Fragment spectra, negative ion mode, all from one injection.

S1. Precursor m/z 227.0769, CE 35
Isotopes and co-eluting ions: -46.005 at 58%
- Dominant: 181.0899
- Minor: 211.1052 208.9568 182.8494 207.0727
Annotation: Best ion formula, uncertain: C7H15O8-. This ion alone may not settle the call. Some main peaks are unassigned, so the spectrum may be mixed. RT 7.7 min.

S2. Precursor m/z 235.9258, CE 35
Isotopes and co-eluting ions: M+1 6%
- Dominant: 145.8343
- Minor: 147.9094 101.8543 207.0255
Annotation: Likely inorganic or metal-containing ion. Estimated probability 0.65. RT 7.7 min.

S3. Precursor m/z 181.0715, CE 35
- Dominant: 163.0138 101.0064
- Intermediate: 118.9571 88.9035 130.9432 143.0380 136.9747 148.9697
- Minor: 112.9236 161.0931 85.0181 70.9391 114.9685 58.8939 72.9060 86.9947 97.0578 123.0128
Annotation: Best ion formula, uncertain: C6H13O6-. Some main peaks are unassigned, so the spectrum may be mixed. The spectrum may be mixed. RT 7.8 min.

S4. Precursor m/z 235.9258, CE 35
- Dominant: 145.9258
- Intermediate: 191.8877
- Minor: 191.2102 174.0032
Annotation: Likely inorganic or metal-containing ion. Estimated probability 0.65. RT 7.8 min.

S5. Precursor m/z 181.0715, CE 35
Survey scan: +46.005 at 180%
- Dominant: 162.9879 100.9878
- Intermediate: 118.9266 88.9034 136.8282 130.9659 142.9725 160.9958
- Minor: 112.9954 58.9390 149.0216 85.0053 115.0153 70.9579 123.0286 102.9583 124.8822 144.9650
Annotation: Best ion formula, uncertain: C6H13O6-. Some main peaks are unassigned, so the spectrum may be mixed. RT 7.8 min.

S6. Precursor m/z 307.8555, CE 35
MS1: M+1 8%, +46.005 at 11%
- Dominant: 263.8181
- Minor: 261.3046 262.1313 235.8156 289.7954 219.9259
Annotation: Likely inorganic or metal-containing ion. Estimated probability 0.65. RT 7.8 min.

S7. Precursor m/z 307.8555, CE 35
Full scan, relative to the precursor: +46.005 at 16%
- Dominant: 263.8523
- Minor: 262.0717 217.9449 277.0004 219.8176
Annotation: Likely inorganic or metal-containing ion. Estimated probability 0.65. RT 7.9 min.

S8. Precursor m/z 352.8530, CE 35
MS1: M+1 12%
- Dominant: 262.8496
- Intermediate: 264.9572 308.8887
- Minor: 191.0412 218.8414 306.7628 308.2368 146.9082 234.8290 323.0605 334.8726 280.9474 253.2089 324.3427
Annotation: Likely inorganic or metal-containing ion. Estimated probability 0.65. RT 7.9 min.

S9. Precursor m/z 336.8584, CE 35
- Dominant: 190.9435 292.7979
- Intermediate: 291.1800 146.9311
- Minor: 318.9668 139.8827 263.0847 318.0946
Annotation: Likely inorganic or metal-containing ion. Estimated probability 0.65. RT 7.9 min.

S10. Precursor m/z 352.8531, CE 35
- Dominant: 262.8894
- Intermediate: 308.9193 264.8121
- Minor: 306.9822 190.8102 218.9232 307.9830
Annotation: Likely inorganic or metal-containing ion. Estimated probability 0.80. RT 7.9 min.

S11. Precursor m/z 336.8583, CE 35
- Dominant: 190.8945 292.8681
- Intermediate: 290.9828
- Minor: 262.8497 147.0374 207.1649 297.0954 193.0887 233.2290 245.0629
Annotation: Likely inorganic or metal-containing ion. Estimated probability 0.80. RT 7.9 min.

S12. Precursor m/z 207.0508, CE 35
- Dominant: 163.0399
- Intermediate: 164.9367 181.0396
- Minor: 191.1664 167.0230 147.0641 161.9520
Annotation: Best ion formula, uncertain: C7H11O7-. Some main peaks are unassigned, so the spectrum may be mixed. The spectrum may be mixed. RT 8.0 min.

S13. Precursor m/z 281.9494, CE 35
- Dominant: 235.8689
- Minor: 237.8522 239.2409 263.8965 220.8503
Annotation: Likely inorganic or metal-containing ion. Estimated probability 0.65. RT 8.0 min.

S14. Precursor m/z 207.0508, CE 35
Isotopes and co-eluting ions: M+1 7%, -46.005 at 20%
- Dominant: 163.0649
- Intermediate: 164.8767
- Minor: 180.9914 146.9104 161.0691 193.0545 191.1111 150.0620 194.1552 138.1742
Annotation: Best ion formula, uncertain: C7H11O7-. RT 8.1 min.

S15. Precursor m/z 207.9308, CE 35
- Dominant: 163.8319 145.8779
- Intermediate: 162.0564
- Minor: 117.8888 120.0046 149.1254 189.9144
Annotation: Likely inorganic or metal-containing ion. Estimated probability 0.65. The spectrum may be mixed. RT 8.1 min.

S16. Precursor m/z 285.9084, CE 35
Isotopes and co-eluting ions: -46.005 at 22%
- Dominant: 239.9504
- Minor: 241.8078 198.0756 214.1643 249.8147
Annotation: Likely inorganic or metal-containing ion. Estimated probability 0.65. RT 8.2 min.

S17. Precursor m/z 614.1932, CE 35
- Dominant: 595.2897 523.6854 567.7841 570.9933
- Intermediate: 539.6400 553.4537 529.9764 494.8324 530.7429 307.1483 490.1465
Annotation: Best ion formula, uncertain: C31H31F3N3O5S-. Some main peaks are unassigned, so the spectrum may be mixed. The spectrum may be mixed. RT 8.2 min.

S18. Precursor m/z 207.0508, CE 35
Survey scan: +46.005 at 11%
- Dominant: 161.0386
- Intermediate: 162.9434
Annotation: Best ion formula, uncertain: C7H11O7-. This ion alone may not settle the call. Some main peaks are unassigned, so the spectrum may be mixed. RT 8.3 min.

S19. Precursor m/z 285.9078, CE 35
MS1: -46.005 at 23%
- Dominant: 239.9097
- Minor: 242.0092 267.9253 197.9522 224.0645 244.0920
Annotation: Likely inorganic or metal-containing ion. Estimated probability 0.65. RT 8.3 min.

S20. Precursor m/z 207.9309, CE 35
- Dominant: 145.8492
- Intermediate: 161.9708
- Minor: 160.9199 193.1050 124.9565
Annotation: Likely inorganic or metal-containing ion. Estimated probability 0.65. The spectrum may be mixed. RT 8.3 min.

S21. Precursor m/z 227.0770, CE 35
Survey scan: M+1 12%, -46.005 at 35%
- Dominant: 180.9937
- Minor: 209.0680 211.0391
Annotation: Best ion formula, uncertain: C7H15O8-. This ion alone may not settle the call. Some main peaks are unassigned, so the spectrum may be mixed. RT 8.3 min.

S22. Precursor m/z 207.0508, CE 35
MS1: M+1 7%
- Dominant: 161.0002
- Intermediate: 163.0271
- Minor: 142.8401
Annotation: Best ion formula, uncertain: C7H11O7-. Some main peaks are unassigned, so the spectrum may be mixed. RT 8.4 min.

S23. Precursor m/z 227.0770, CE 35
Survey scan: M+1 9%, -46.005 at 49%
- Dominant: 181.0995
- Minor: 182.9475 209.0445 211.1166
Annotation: Best ion formula, uncertain: C7H15O8-. This ion alone may not settle the call. Some main peaks are unassigned, so the spectrum may be mixed. RT 8.4 min.

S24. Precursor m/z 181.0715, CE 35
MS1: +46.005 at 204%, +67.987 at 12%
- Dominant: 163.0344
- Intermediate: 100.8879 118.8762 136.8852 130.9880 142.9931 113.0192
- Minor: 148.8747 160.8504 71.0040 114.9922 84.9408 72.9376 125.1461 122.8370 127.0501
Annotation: Best ion formula, uncertain: C6H13O6-. This scan alone may not settle the call. Some main peaks are unassigned, so the spectrum may be mixed. RT 8.4 min.

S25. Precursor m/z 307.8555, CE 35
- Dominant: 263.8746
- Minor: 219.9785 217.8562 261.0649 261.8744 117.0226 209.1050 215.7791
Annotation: Likely inorganic or metal-containing ion. Estimated probability 0.65. RT 8.4 min.

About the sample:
Listed for the study as a whole: Petroselinum crispum, blank sample
MS platform: LTQ-FT (Thermo Fisher Scientific)
Sample metadata: cultivar: Paramount; organism: Petroselinum crispum; treatment: cultivation shelf grown, 15N labeled; tissue: root
Dataset: LC-MS analysis of parsley
